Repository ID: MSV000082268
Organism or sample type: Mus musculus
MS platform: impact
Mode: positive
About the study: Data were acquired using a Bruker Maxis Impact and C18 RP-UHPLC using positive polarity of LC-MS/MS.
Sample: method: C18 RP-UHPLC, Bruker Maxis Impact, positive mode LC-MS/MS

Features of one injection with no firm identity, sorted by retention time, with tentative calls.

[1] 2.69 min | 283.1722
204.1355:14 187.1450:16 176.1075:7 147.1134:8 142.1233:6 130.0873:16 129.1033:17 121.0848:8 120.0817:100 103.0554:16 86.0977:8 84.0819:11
Small ions: 103.0554 C8H7+. Formula: undetermined. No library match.

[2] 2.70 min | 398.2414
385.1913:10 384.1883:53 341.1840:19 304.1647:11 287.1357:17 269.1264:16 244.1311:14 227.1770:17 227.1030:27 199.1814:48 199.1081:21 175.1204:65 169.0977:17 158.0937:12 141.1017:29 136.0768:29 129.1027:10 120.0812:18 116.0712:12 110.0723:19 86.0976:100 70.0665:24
Small ions: 116.0712 C5H10NO2+, 86.0976 C5H12N+. Often a marker: 86.0976 (leucine or isoleucine immonium); isomers are possible. Formula: undetermined. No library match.

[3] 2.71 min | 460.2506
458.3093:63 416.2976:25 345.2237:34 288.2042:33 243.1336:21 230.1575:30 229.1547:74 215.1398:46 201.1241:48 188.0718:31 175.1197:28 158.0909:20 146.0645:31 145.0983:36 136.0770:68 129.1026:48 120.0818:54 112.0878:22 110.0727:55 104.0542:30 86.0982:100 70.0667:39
Formula: undetermined. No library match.
